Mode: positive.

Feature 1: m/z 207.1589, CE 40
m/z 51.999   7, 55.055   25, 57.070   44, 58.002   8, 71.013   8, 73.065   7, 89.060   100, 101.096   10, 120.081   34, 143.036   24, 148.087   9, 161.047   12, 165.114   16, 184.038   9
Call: Fragments with one fitting formula: 165.114 C8H13N4+, 120.081 C8H10N+, 101.096 C6H13O+, 89.060 C4H9O2+, 73.065 C4H9O+, 57.070 C4H9+. Often a marker: 120.081 (phenylalanine immonium), 89.060 (polyethylene glycol unit); isomers are possible. Formula: undetermined. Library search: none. Observed at 201 s.

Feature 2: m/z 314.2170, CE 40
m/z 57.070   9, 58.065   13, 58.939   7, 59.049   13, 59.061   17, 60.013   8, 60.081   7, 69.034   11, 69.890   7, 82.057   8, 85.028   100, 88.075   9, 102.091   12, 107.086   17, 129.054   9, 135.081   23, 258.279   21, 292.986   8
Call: Fragments with one fitting formula: 107.086 C8H11+, 102.091 C5H12NO+, 88.075 C4H10NO+, 85.028 C4H5O2+, 69.034 C4H5O+, 60.081 C3H10N+, 59.061 C2H7N2+, 59.049 C3H7O+, 58.065 C3H8N+, 57.070 C4H9+. Often a marker: 85.028 (the acylcarnitine marker); isomers are possible. Formula: undetermined. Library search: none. Observed at 261 s.

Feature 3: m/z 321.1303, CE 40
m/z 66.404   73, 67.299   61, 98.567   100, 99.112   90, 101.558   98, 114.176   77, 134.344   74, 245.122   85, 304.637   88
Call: Ion formula C12H26KO7+; adduct and structure open. Another ion of the same compound would help confirm this. Much of the strong signal is not assigned to this ion. Observed at 291 s.

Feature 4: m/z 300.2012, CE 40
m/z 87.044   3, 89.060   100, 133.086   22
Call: Likely Hexaethylene glycol, OCCOCCOCCOCCOCCOCCO (C12H26O7, [M+NH4]+). Class: Organooxygen compounds. (p = 0.90). Observed at 293 s.
Assigned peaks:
89.060 = C4H9O2+
133.086 = C6H13O3+
Ranked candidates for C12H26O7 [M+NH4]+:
Hexaethylene glycol, OCCOCCOCCOCCOCCOCCO: 90%
other: 10%

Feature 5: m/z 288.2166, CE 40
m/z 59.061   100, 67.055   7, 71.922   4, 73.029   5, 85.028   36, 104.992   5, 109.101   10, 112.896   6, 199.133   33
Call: Tentative composition C15H30NO4+. The spectrum may be mixed. Observed at 374 s.

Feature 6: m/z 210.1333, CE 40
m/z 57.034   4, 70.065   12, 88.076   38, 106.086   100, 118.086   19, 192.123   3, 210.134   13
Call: Likely bis-tris, OCCN(CCO)C(CO)(CO)CO (C8H19NO5, [M+H]+). Class: Organonitrogen compounds. (p = 0.87). Observed at 419 s.
Assigned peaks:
57.034 = C3H5O+
70.065 = C4H8N+
88.076 = C4H10NO+
106.086 = C4H12NO2+
118.086 = C5H12NO2+
210.134 = precursor
Ranked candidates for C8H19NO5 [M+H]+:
bis-tris, OCCN(CCO)C(CO)(CO)CO: 87%
other: 13%

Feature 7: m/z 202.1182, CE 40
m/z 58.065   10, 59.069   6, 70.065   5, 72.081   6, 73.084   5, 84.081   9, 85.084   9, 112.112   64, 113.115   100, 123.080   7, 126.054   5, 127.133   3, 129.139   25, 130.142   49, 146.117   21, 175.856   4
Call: Fragments with one fitting formula: 146.117 C7H16NO2+, 112.112 C7H14N+, 84.081 C5H10N+, 72.081 C4H10N+, 70.065 C4H8N+, 58.065 C3H8N+. Formula: undetermined. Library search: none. Observed at 454 s.

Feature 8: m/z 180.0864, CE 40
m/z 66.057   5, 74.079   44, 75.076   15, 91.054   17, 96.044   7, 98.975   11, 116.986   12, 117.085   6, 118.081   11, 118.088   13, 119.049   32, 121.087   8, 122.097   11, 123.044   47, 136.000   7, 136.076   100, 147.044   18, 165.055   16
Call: Tentative composition C6H14NO5+. This spectrum alone may not be enough to confirm it. Much of the strong signal is not assigned to this ion. Observed at 531 s.

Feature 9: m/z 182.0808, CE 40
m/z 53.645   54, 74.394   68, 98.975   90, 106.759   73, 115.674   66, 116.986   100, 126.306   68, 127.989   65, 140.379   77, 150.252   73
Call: Tentative composition C9H12NO3+. Much of the strong signal is not assigned to this ion. Observed at 612 s.

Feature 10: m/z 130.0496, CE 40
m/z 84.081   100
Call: Ion formula C5H8NO3+; adduct and structure open. This scan alone may not settle the call. Much of the strong signal is not assigned to this ion. The spectrum may be mixed. Observed at 718 s.

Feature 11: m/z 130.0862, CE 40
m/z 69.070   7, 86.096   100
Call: Ion formula C6H12NO2+; adduct and structure open. (p = 1.00). Observed at 720 s.
Assigned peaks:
69.070 = C5H9+
86.096 = C5H12N+

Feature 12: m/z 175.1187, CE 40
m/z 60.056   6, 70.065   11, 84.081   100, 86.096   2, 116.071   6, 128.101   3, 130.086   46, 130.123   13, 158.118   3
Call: [M+H]+ of C6H14N4O2; best candidate, uncertain: Arginine, NC(N)=NCCCC(N)C(=O)O. Class: Carboxylic acids and derivatives. (p = 0.65) The spectrum may be mixed. Observed at 762 s.
Assigned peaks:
70.065 = C4H8N+
84.081 = C5H10N+
116.071 = C5H10NO2+
Ranked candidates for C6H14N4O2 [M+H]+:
Arginine, NC(N)=NCCCC(N)C(=O)O: 65%
other: 35%

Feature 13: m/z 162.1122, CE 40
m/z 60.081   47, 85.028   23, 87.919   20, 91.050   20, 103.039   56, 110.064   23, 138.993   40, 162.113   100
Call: Ion formula C7H16NO3+; adduct and structure open. This scan alone may not settle the call. (p = 0.98) The spectrum may be mixed. Observed at 798 s.
Assigned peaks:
60.081 = C3H10N+
85.028 = C4H5O2+
103.039 = C4H7O3+
162.113 = precursor

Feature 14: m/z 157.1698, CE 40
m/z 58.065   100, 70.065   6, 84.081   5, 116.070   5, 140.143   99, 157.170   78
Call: [M+H]+ of C9H20N2; best candidate, uncertain: 4-Amino-2,2,6,6-tetramethylpyridine, CC1(C)CC(N)CC(C)(C)N1. (p = 0.52). Observed at 815 s.
Assigned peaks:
58.065 = C3H8N+
70.065 = C4H8N+
84.081 = C5H10N+
140.143 = C9H18N+
157.170 = precursor
Ranked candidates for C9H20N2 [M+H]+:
4-Amino-2,2,6,6-tetramethylpyridine, CC1(C)CC(N)CC(C)(C)N1: 52%
other: 48%

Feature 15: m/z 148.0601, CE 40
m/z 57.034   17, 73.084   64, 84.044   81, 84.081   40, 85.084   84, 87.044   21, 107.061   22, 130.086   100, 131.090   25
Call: Ion C5H10NO4+, likely [M+H]+ of C5H9NO4; structure open. Much of the strong signal is not assigned to this ion. The spectrum may be mixed. Observed at 864 s.

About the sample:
Species: Mus musculus
Acquired on: Thermo Q Exactive Orbitrap
Sample: dose: 100 mg/kg; material: tumor interstitial fluid (pancreatic ductal adenocarcinoma); treatment: arginase inhibitor CB-1158; time: 2 hours after treatment; chromatography: HILIC; XBridge Amide (100 x 4.6mm,3.5um)
Study: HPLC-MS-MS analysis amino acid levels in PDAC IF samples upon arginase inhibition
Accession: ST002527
